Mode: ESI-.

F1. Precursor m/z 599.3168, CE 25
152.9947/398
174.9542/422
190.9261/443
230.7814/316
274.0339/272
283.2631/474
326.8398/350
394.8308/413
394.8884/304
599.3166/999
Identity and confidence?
Ion formula probably C27H52O12P-. Retention time: 235 s.

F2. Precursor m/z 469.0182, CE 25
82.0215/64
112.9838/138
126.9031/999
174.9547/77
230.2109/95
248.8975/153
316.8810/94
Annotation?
Likely inorganic or metal-containing ion. (p = 0.80). Retention time: 90 s.

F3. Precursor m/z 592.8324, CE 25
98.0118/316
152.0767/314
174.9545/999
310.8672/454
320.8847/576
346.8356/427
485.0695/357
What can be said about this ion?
Likely inorganic or metal-containing ion. (p = 0.65). Retention time: 208 s.

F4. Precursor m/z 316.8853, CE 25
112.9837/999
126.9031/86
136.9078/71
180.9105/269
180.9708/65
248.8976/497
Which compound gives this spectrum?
Likely inorganic or metal-containing ion. (p = 0.80) The spectrum may be mixed. Retention time: 217 s.

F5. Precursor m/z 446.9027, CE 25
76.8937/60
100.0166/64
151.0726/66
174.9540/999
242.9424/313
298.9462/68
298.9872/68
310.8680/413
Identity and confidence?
Likely inorganic or metal-containing ion. (p = 0.80). Retention time: 113 s.

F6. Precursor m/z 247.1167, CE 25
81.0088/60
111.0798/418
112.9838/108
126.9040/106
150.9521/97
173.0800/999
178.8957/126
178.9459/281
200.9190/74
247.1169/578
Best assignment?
Ion formula probably C11H19O6-. This ion alone may not settle the call. (p = 0.80). Retention time: 17 s.
Annotated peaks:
111.0798 C7H11O-
173.0800 C8H13O4-
247.1169 C11H19O6- (precursor)

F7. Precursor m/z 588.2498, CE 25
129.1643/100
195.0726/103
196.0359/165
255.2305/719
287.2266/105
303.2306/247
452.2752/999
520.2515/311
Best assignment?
Formula candidates: C31H37F3N3O3S- (score 0.22, explains 100%). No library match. Retention time: 130 s.

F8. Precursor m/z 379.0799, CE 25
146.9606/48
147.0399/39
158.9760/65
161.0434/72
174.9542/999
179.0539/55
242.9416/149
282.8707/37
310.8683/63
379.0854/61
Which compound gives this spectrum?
Likely inorganic or metal-containing ion. (p = 0.80) The spectrum may be mixed. Retention time: 93 s.

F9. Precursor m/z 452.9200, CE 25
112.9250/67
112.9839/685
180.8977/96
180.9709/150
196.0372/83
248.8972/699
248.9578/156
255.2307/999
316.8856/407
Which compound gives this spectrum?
Likely inorganic or metal-containing ion. (p = 0.80). Retention time: 160 s.

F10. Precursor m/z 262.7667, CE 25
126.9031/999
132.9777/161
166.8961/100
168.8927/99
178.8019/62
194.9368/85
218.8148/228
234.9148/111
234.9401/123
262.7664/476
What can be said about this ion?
Likely inorganic or metal-containing ion. (p = 0.80). Retention time: 30 s.

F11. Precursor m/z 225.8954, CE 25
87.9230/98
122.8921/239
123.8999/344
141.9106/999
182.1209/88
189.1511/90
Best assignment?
Likely inorganic or metal-containing ion. (p = 0.80). Retention time: 47 s.

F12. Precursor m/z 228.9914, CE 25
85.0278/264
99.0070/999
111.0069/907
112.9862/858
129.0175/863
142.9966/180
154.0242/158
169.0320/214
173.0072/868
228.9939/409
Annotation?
Reads as magnesium adduct ion (MgC9H5N2O2S-). (p = 0.52). Retention time: 59 s.

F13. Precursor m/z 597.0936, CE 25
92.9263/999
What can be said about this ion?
Likely inorganic or metal-containing ion. (p = 0.65). Retention time: 55 s.

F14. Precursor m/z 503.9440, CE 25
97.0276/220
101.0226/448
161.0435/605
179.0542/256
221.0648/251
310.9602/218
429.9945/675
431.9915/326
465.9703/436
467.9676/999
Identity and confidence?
Losses from the precursor: HCl to 467.9676. Formula: undetermined. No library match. Retention time: 55 s.

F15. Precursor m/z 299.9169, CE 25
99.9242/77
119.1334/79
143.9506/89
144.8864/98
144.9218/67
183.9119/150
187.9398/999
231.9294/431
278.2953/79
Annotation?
Likely inorganic or metal-containing ion. (p = 0.80). Retention time: 10 s.

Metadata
Source: Mus musculus
MS platform: Thermo Q Exactive Plus Orbitrap
Material: liver
Method: negative mode, reversed phase C18
Time: 16 weeks
Treatment: normal diet
Genotype: LBP overexpression knock-in (LBP KI/KI)
Dataset: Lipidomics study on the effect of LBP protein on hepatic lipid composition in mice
